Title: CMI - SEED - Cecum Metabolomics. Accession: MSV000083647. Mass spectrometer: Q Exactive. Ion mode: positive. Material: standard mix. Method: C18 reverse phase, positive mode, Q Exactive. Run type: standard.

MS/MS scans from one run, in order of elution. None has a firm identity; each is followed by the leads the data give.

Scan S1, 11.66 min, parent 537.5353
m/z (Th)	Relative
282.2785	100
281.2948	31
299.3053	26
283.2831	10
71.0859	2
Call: [M+H]+ of C34H68N2O2; a weak lead is N-[2-(hexadecanoylamino)ethyl]hexadecanamide, CCCCCCCCCCCCCCCC(=O)NCCNC(=O)CCCCCCCCCCCCCCC or something close to it. Class: Fatty Acyls.
Assigned peaks: 281.2948 C18H37N2+; 282.2785 C18H36NO+; 299.3053 C18H39N2O+
Ranked candidates for C34H68N2O2 [M+H]+: N-[2-(hexadecanoylamino)ethyl]hexadecanamide, CCCCCCCCCCCCCCCC(=O)NCCNC(=O)CCCCCCCCCCCCCCC, p=68%; other, p=32%

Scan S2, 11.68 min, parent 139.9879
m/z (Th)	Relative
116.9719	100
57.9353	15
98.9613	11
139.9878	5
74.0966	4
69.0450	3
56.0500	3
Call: Reads as inorganic or metal-containing ion. This scan alone may not settle the call.

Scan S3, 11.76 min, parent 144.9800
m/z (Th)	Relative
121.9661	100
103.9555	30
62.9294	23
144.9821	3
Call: Reads as inorganic or metal-containing ion. This scan alone may not settle the call.

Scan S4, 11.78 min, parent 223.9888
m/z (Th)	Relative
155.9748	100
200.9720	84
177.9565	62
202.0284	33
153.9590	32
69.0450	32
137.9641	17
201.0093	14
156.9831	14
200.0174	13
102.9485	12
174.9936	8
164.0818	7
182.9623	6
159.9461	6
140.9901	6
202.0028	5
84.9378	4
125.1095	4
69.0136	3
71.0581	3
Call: Reads as inorganic or metal-containing ion.

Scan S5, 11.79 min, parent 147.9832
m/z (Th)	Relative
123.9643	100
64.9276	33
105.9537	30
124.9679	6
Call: Reads as inorganic or metal-containing ion.

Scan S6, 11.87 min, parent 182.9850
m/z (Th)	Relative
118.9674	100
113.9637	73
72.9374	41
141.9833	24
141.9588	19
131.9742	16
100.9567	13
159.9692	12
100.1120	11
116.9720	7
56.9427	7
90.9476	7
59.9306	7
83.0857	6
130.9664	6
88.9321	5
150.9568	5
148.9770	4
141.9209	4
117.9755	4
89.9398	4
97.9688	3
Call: Reads as inorganic or metal-containing ion.

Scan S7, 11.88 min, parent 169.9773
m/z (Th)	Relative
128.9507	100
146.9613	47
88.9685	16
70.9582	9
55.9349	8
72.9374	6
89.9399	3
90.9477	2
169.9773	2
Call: Reads as inorganic or metal-containing ion.

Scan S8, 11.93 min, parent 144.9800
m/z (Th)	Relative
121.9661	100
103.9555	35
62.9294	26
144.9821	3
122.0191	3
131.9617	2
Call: Reads as inorganic or metal-containing ion. This scan alone may not settle the call.

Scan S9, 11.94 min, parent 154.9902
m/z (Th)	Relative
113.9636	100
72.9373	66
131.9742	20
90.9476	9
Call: Reads as inorganic or metal-containing ion.

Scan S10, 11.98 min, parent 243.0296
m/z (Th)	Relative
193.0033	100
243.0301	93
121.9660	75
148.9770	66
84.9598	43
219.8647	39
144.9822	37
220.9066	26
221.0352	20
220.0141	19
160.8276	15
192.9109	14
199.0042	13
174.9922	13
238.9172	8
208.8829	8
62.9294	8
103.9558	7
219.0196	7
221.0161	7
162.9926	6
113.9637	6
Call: Reads as inorganic or metal-containing ion.

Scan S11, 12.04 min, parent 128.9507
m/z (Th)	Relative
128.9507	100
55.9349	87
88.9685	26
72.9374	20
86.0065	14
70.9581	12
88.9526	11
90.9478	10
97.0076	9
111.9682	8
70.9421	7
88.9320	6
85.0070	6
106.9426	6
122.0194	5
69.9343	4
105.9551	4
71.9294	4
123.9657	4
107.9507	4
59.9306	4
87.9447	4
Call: Reads as inorganic or metal-containing ion.

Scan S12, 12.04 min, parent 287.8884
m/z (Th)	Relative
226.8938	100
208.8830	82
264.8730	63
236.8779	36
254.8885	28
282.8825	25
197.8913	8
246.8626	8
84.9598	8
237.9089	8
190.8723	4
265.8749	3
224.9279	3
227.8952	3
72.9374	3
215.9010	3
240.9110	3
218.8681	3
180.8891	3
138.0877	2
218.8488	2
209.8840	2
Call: Reads as inorganic or metal-containing ion.

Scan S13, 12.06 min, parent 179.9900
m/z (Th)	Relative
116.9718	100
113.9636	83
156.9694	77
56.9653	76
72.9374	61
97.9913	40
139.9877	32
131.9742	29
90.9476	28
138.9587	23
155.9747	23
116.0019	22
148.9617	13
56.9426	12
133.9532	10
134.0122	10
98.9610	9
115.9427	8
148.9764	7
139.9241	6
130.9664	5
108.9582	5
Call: Reads as inorganic or metal-containing ion.

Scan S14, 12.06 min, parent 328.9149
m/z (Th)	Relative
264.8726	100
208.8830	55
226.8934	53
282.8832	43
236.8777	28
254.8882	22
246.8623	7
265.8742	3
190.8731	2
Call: Reads as inorganic or metal-containing ion.

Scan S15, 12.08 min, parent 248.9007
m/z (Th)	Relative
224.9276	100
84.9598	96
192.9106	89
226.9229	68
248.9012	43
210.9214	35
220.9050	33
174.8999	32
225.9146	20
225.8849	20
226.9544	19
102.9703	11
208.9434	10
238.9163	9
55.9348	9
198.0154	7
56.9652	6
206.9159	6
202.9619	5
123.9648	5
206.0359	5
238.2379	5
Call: Reads as inorganic or metal-containing ion.

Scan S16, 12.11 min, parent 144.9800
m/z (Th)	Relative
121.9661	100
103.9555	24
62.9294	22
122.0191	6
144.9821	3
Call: Reads as inorganic or metal-containing ion. This scan alone may not settle the call.

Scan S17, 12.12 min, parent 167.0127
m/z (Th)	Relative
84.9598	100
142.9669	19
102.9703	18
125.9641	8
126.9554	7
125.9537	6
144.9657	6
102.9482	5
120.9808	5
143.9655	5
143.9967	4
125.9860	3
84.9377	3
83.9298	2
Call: Reads as inorganic or metal-containing ion.

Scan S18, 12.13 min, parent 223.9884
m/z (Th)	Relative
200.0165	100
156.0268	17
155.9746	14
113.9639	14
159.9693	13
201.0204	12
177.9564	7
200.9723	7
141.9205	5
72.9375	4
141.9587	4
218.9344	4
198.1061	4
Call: Reads as inorganic or metal-containing ion.

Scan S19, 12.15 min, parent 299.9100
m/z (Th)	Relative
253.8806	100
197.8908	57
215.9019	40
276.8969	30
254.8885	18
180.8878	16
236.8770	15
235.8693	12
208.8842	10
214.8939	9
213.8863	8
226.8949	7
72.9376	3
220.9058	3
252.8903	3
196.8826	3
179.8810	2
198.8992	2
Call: Reads as inorganic or metal-containing ion.

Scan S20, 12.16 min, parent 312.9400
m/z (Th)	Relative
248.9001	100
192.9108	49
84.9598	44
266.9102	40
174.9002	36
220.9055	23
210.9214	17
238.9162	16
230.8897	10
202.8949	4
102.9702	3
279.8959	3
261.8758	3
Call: Reads as inorganic or metal-containing ion.

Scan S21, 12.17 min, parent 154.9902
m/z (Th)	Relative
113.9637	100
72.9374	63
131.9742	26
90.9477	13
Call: Reads as inorganic or metal-containing ion.

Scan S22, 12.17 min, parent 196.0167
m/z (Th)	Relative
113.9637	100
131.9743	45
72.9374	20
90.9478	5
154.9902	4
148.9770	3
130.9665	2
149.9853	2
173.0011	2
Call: Reads as inorganic or metal-containing ion.
